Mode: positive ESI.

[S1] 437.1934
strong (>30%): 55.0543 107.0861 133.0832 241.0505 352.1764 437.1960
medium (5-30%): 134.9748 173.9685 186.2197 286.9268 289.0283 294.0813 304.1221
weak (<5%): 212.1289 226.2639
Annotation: Low-mass fragments fit 107.0861 C8H11+, 55.0543 C4H7+. RT 400 s.

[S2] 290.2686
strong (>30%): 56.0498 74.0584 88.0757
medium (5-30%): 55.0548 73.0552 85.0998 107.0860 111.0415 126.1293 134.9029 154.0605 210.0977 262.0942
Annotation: Tentative composition C16H36NO3+. RT 400 s.
Possible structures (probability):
- 16-hydroxypalmitic acid, O=C(O)CCCCCCCCCCCCCCCO as [M+NH4]+ 30%
- CCC(CC)(CO)CNCC(O)COC(C)CC(C)C as [M+H]+ 3%
- something else 67%
Assigned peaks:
- 55.0548 = C4H7+
- 56.0498 = C3H6N+
- 88.0757 = C4H10NO+
- 107.0860 = C8H11+

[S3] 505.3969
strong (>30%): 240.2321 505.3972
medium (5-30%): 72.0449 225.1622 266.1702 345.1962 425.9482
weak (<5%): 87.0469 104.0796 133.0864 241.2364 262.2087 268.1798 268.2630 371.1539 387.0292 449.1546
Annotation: Low-mass fragments fit 133.0864 C6H13O3+, 72.0449 C3H6NO+. RT 401 s.

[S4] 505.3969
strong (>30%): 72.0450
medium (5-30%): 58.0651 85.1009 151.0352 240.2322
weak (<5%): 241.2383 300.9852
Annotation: Low-mass fragments fit 85.1009 C6H13+, 72.0450 C3H6NO+, 58.0651 C3H8N+. RT 401 s.

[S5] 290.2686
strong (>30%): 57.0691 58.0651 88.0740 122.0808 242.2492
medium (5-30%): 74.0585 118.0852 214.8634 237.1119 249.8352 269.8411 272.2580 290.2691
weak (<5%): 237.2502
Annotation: Ion C16H36NO3+, likely [M+H]+ of C16H35NO3; structure open. RT 401 s.

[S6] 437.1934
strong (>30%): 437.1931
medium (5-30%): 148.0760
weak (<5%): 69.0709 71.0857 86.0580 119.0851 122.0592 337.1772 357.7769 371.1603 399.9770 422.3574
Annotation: Tentative composition C24H30NaO6+. A better scan would help confirm this. RT 402 s.

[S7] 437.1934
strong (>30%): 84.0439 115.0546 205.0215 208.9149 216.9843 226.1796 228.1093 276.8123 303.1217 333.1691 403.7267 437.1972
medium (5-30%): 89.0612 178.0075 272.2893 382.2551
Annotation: Tentative composition C24H30NaO6+. A better scan would help confirm this. Much of the strong signal is not assigned to this ion. RT 402 s.

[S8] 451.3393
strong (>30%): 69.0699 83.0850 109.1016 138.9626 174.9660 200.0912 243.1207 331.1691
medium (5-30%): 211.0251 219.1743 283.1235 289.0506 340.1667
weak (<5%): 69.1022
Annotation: Tentative composition C25H48NaO5+. A better scan would help confirm this. RT 403 s.

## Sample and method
Organism or sample type: Tunicata
MS platform: 6545 Q-TOF LC/MS
Study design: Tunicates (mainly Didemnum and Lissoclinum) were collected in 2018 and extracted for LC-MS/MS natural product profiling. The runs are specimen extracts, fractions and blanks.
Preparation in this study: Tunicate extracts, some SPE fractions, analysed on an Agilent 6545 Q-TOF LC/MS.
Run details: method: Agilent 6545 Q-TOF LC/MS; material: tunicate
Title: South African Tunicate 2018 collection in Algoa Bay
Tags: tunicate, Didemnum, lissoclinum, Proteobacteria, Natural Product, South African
